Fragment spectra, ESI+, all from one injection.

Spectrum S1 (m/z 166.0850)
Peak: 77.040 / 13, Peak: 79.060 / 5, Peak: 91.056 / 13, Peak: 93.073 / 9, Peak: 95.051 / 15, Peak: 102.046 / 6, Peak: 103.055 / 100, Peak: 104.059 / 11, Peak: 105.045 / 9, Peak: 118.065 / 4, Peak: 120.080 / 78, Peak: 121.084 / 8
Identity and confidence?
C9H12NO2+; most likely C9H11NO2 as [M+H]+. No structure assigned. Eluted at 37 s.
Chance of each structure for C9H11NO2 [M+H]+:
- Phenylalanine, NC(Cc1ccccc1)C(=O)O, p=0.29
- not listed, p=0.71
Fragment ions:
- 120.080: C8H10N+
- 118.065: C8H8N+
- 103.055: C8H7+
- 77.040: C6H5+

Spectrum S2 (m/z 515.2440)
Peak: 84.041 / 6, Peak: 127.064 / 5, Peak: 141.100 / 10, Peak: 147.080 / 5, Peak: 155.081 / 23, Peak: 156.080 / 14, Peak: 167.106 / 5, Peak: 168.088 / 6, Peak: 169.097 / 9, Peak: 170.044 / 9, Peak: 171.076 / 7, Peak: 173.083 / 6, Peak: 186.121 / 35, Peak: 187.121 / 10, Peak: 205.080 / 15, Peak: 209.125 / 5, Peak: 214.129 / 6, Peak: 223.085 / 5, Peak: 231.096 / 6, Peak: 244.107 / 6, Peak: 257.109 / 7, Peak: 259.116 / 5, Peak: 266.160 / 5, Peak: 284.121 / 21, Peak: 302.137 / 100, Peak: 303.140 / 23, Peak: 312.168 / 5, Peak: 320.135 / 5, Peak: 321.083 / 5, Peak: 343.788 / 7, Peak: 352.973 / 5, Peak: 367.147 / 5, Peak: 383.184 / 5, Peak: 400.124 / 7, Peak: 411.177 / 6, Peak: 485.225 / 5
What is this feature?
C21H35N6O9+; most likely C21H34N6O9 as [M+H]+. No structure assigned. Class: Carboxylic acids and derivatives. A better scan would help confirm this. Eluted at 111 s.
Chance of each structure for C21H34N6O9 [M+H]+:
- CC(C)C(NC(=O)C(N)CC(N)=O)C(=O)N1CCCC1C(=O)NCC(=O)NC(CCC(=O)O)C(=O)O (in silico), p=0.17
- not listed, p=0.83
Fragment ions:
- 312.168: C13H22N5O4+
- 244.107: C13H14N3O2+
- 223.085: C14H11N2O+
- 214.129: C8H16N5O2+
- 209.125: C6H17N4O4+
- 171.076: C7H11N2O3+
- 170.044: C7H8NO4+
- 169.097: C8H13N2O2+
- 167.106: C10H15O2+
- 156.080: C11H10N+
- 155.081: C7H11N2O2+
- 147.080: C10H11O+

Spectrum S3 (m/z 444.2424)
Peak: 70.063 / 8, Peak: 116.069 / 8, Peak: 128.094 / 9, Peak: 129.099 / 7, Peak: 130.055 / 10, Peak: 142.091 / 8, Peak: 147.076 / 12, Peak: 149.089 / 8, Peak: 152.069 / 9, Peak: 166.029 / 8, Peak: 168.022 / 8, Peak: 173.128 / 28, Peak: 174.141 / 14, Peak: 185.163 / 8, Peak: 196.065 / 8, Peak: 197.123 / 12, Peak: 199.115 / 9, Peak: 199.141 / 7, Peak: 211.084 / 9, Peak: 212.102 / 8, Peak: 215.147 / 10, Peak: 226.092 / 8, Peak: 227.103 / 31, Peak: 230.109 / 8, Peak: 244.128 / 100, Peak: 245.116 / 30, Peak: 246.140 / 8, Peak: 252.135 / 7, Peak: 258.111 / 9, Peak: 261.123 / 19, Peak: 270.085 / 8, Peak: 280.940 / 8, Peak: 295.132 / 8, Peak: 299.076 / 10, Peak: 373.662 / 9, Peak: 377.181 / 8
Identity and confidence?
C19H34N5O7+; most likely C19H33N5O7 as [M+H]+. No structure assigned. A better scan would help confirm this. Eluted at 121 s.
Chance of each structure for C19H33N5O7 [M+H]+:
- CC(C)C(NC(=O)C(N)C(C)O)C(=O)N1CCCC1C(=O)NC(CCC(N)=O)C(=O)O (in silico), p=0.06
- CCC(C)C(NC(=O)C(N)CO)C(=O)N1CCCC1C(=O)NC(CCC(N)=O)C(=O)O (in silico), p=0.04
- not listed, p=0.90
Fragment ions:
- 377.181: C18H25N4O5+
- 270.085: C9H12N5O5+
- 258.111: C10H16N3O5+
- 227.103: C10H15N2O4+
- 212.102: C9H14N3O3+
- 197.123: C5H17N4O4+
- 173.128: C8H17N2O2+
- 147.076: C5H11N2O3+
- 70.063: C4H8N+

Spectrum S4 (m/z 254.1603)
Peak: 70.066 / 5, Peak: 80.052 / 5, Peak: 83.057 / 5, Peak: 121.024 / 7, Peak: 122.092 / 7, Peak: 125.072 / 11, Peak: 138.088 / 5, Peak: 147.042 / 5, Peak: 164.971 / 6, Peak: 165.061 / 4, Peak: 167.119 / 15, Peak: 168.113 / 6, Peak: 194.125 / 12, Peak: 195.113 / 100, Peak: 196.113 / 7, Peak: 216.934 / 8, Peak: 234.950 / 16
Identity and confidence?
Ion formula probably C11H20N5O2+. A better scan would help confirm this. Eluted at 37 s.
Chance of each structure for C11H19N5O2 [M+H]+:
- Verpacamide A, NC(N)=NCCCC1NC(=O)C2CCCN2C1=O, p=0.24
- not listed, p=0.76
Fragment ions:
- 195.113: C10H15N2O2+
- 168.113: C8H14N3O+
- 167.119: C9H15N2O+
- 125.072: C6H9N2O+
- 122.092: C3H12N3O2+
- 70.066: C4H8N+

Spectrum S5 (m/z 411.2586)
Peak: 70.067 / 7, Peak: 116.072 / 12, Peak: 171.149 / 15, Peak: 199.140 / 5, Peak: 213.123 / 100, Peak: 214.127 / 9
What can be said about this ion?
C20H35N4O5+; most likely C20H34N4O5 as [M+H]+. No structure assigned. A better scan would help confirm this. Eluted at 120 s.
Chance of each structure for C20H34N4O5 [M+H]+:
- CC(C)C(N)C(=O)NC(C(=O)N1CCCC1C(=O)N1CCCC1C(=O)O)C(C)C, p=0.49
- not listed, p=0.51
Fragment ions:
- 213.123: C10H17N2O3+
- 171.149: C9H19N2O+
- 116.072: C5H10NO2+

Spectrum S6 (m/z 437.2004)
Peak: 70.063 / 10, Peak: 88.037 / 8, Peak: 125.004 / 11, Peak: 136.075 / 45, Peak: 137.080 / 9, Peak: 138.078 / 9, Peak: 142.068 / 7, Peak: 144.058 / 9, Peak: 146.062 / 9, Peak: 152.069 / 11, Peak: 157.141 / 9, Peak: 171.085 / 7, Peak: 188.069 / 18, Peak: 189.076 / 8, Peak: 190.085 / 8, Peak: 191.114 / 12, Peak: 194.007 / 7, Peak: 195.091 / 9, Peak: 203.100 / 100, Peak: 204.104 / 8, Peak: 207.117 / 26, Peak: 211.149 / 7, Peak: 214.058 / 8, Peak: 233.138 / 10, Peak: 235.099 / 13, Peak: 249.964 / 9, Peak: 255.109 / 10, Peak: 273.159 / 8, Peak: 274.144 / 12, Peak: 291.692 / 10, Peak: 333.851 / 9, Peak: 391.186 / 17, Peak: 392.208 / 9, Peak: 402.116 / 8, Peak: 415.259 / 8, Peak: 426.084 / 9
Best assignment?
C20H29N4O7+; most likely C20H28N4O7 as [M+H]+. No structure assigned. A better scan would help confirm this. Eluted at 108 s.
Chance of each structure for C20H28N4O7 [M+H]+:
- CC(NC(=O)C(N)Cc1ccc(O)cc1)C(=O)N1CCCC1C(=O)NC(CO)C(=O)O (in silico), p=0.07
- CC(N)C(=O)NC(Cc1ccc(O)cc1)C(=O)N1CCCC1C(=O)NC(CO)C(=O)O (in silico), p=0.05
- not listed, p=0.88
Fragment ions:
- 274.144: C16H20NO3+
- 273.159: C16H21N2O2+
- 255.109: C10H15N4O4+
- 211.149: C16H19+
- 207.117: C16H15+
- 195.091: C13H11N2+
- 191.114: C6H15N4O3+
- 146.062: C9H8NO+
- 136.075: C8H10NO+
- 70.063: C4H8N+

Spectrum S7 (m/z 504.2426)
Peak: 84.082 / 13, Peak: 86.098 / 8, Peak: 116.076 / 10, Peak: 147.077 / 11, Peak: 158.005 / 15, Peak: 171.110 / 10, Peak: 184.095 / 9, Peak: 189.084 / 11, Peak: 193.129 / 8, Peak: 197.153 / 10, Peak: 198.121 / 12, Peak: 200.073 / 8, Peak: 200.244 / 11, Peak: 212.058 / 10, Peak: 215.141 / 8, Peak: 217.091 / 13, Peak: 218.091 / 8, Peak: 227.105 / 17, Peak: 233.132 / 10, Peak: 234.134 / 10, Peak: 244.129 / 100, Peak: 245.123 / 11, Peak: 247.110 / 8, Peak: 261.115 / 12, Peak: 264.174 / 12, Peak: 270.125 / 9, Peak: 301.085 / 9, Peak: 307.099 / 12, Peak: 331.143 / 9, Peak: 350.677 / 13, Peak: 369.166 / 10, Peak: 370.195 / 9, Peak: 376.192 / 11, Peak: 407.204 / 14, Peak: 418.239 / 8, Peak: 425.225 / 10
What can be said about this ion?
C24H34N5O7+; most likely C24H33N5O7 as [M+H]+. No structure assigned. A better scan would help confirm this. Eluted at 113 s.
Chance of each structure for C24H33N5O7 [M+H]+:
- NC(=O)CCC(NC(=O)C1CCCN1C(=O)C(Cc1ccc(O)cc1)NC(=O)C1CCCN1)C(=O)O (in silico), p=0.18
- not listed, p=0.82
Fragment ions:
- 370.195: C17H28N3O6+
- 301.085: C15H13N2O5+
- 264.174: C19H22N+
- 245.123: C9H17N4O4+
- 244.129: C10H18N3O4+
- 233.132: C18H17+
- 218.091: C11H12N3O2+
- 217.091: C7H13N4O4+
- 200.073: C12H10NO2+
- 197.153: C12H21O2+
- 193.129: C6H17N4O3+
- 147.077: C5H11N2O3+
- 86.098: C5H12N+
- 84.082: C5H10N+

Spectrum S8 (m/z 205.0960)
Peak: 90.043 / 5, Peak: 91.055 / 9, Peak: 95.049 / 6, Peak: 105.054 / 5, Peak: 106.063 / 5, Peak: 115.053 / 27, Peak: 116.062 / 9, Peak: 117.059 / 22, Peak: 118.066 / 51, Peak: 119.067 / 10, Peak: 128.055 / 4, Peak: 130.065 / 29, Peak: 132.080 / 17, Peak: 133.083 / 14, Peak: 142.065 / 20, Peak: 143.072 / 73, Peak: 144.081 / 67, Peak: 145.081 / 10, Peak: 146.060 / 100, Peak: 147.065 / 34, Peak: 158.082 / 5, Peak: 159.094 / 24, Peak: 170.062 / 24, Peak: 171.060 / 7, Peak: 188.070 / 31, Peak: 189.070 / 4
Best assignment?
Likely Tryptophan, NC(Cc1c[nH]c2ccccc12)C(=O)O (C11H12N2O2, [M+H]+). Eluted at 106 s.
Chance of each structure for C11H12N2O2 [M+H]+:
- Tryptophan, NC(Cc1c[nH]c2ccccc12)C(=O)O, p=0.71
- not listed, p=0.29
Fragment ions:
- 188.070: C11H10NO2+
- 170.062: C11H8NO+
- 146.060: C9H8NO+
- 144.081: C10H10N+
- 142.065: C10H8N+
- 132.080: C9H10N+
- 130.065: C9H8N+ indolylmethyl (quinolinium)
- 118.066: C8H8N+
- 115.053: C9H7+
- 106.063: C7H8N+
- 95.049: C6H7O+
- 91.055: C7H7+

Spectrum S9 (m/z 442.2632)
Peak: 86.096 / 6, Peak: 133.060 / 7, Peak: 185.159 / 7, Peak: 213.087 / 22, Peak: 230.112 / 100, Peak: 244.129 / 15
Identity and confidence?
C20H36N5O6+; most likely C20H35N5O6 as [M+H]+. No structure assigned. Eluted at 110 s.
Chance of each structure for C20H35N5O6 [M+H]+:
- CCC(C)C(N)C(=O)NC(C(=O)N1CCCC1C(=O)NC(CC(N)=O)C(=O)O)C(C)C (in silico), p=0.10
- CC(C)CC(N)C(=O)NC(C(=O)N1CCCC1C(=O)NC(CC(N)=O)C(=O)O)C(C)C (in silico), p=0.05
- not listed, p=0.85
Fragment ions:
- 244.129: C10H18N3O4+
- 213.087: C9H13N2O4+
- 133.060: C4H9N2O3+
- 86.096: C5H12N+

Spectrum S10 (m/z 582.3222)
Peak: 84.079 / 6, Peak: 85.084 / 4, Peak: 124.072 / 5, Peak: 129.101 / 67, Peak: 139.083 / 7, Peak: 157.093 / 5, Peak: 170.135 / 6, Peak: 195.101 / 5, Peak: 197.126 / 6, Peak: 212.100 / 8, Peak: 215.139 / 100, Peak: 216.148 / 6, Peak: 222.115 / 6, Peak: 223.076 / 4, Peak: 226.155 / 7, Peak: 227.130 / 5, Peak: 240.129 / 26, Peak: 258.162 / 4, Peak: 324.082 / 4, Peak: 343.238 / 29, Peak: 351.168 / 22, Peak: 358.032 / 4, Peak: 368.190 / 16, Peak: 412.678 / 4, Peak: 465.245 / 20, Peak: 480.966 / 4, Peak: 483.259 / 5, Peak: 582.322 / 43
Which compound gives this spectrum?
C26H44N7O8+; most likely C26H43N7O8 as [M+H]+. No structure assigned. Eluted at 111 s.
Fragment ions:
- 582.322: C26H44N7O8+ precursor
- 483.259: C21H35N6O7+
- 351.168: C16H23N4O5+
- 343.238: C21H31N2O2+
- 324.082: C13H14N3O7+
- 258.162: C15H20N3O+
- 240.129: C6H18N5O5+
- 227.130: C13H15N4+
- 226.155: C11H20N3O2+
- 223.076: C15H11O2+
- 216.148: C13H18N3+
- 215.139: C10H19N2O3+
- 129.101: C6H13N2O+
- 84.079: C5H10N+

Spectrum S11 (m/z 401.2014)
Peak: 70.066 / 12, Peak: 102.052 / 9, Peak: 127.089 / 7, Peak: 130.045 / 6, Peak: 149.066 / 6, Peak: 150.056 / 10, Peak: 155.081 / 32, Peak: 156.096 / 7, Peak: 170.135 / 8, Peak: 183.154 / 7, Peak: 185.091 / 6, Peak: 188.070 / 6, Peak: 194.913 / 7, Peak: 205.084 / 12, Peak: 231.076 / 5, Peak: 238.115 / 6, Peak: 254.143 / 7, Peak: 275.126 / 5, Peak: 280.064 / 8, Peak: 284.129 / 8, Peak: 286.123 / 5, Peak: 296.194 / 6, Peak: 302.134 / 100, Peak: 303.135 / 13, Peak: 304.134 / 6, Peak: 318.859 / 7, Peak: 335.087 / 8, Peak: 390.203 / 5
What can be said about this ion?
C17H29N4O7+; most likely C17H28N4O7 as [M+H]+. No structure assigned. A better scan would help confirm this. Eluted at 100 s.
Chance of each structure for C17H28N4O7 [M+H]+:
- CC(C)C(N)C(=O)N1CCCC1C(=O)NCC(=O)NC(CCC(=O)O)C(=O)O (in silico), p=0.16
- not listed, p=0.84
Fragment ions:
- 302.134: C12H20N3O6+
- 188.070: C11H10NO2+
- 185.091: C8H13N2O3+
- 155.081: C7H11N2O2+
- 150.056: C8H8NO2+
- 70.066: C4H8N+

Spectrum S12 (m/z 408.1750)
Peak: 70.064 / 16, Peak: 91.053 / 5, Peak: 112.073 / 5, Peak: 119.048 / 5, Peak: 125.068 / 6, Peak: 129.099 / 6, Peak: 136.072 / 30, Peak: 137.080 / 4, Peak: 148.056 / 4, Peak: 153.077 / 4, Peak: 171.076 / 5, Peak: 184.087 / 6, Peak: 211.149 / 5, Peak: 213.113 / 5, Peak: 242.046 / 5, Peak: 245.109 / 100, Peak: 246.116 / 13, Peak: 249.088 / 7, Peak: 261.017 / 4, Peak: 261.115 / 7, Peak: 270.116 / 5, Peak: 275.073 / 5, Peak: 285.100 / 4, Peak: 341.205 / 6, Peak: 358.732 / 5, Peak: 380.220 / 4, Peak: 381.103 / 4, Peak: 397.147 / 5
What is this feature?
Tentatively Tyr-Pro-Glu, NC(Cc1ccc(O)cc1)C(=O)N1CCCC1C(=O)NC(CCC(=O)O)C(=O)O or a related isomer (C19H25N3O7, [M+H]+). Eluted at 113 s.
Chance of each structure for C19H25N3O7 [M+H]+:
- Tyr-Pro-Glu, NC(Cc1ccc(O)cc1)C(=O)N1CCCC1C(=O)NC(CCC(=O)O)C(=O)O, p=0.60
- not listed, p=0.40
Fragment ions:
- 275.073: C18H11O3+
- 249.088: C12H13N2O4+
- 245.109: C17H13N2+
- 213.113: C11H17O4+
- 211.149: C16H19+
- 184.087: C11H10N3+
- 171.076: C7H11N2O3+
- 153.077: C5H13O5+
- 136.072: C3H10N3O3+
- 91.053: C7H7+
- 70.064: C4H8N+

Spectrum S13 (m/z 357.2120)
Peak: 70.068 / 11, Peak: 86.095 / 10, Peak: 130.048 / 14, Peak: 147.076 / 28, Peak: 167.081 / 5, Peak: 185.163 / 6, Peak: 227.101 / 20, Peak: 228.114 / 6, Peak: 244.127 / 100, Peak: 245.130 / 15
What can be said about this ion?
Tentatively Ile-Pro-Gln, CCC(C)C(N)C(=O)N1CCCC1C(=O)NC(CCC(N)=O)C(=O)O or a related isomer (C16H28N4O5, [M+H]+). Eluted at 104 s.
Chance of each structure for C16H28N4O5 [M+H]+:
- Ile-Pro-Gln, CCC(C)C(N)C(=O)N1CCCC1C(=O)NC(CCC(N)=O)C(=O)O, p=0.38
- Leu-Pro-Gln, CC(C)CC(N)C(=O)N1CCCC1C(=O)NC(CCC(N)=O)C(=O)O, p=0.20
- not listed, p=0.42
Fragment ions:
- 244.127: C10H18N3O4+
- 228.114: C13H14N3O+
- 227.101: C10H15N2O4+
- 185.163: C10H21N2O+
- 167.081: C8H11N2O2+
- 147.076: C5H11N2O3+
- 86.095: C5H12N+

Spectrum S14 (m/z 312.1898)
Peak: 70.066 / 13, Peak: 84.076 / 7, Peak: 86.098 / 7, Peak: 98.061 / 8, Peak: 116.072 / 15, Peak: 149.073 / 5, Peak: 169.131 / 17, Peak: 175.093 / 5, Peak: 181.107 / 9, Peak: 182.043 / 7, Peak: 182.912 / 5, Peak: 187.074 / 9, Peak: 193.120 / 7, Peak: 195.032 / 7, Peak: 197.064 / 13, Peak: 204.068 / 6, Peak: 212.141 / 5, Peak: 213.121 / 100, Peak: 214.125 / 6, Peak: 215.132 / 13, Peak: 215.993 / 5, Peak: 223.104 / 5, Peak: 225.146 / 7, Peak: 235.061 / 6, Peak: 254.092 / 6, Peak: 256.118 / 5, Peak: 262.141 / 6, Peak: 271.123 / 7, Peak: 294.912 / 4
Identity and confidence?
Tentatively Val-pro-pro, CC(C)C(N)C(=O)N1CCCC1C(=O)N1CCCC1C(=O)O or a related isomer (C15H25N3O4, [M+H]+). Eluted at 110 s.
Chance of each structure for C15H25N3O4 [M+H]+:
- Val-pro-pro, CC(C)C(N)C(=O)N1CCCC1C(=O)N1CCCC1C(=O)O, p=0.52
- CCCC(N)C(=O)N1CCCC1C(=O)N1CCCC1C(=O)O (in silico), p=0.03
- not listed, p=0.45
Fragment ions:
- 225.146: C13H21O3+
- 213.121: C10H17N2O3+
- 193.120: C7H17N2O4+
- 187.074: C12H11O2+
- 182.043: C8H8NO4+
- 116.072: C5H10NO2+
- 98.061: C5H8NO+
- 86.098: C5H12N+
- 70.066: C4H8N+

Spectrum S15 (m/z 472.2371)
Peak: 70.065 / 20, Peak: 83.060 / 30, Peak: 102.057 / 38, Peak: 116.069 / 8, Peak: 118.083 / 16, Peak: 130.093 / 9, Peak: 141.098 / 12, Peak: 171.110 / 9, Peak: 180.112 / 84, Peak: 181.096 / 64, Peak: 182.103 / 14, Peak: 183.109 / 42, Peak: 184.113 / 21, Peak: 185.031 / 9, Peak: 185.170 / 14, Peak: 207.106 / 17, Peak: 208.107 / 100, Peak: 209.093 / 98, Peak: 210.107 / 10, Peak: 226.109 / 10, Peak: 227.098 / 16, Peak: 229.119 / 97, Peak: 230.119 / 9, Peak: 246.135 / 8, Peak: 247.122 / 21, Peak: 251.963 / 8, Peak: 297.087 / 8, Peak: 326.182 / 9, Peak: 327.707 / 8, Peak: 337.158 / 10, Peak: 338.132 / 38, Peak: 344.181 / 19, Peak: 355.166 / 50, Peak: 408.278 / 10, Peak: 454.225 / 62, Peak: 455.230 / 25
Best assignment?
Ion formula probably C20H34N5O8+. A better scan would help confirm this. Eluted at 116 s.
Fragment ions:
- 454.225: C20H32N5O7+
- 337.158: C13H25N2O8+
- 326.182: C14H24N5O4+
- 247.122: C17H15N2+
- 230.119: C14H16NO2+
- 229.119: C10H17N2O4+
- 227.098: C5H15N4O6+
- 210.107: C6H16N3O5+
- 209.093: C10H13N2O3+
- 208.107: C10H14N3O2+
- 183.109: C4H15N4O4+
- 181.096: C9H13N2O2+
- 180.112: C9H14N3O+
- 83.060: C4H7N2+
- 70.065: C4H8N+

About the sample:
Organism: Pseudomonas aeruginosa
Mass spectrometer: microTOF LC
Sample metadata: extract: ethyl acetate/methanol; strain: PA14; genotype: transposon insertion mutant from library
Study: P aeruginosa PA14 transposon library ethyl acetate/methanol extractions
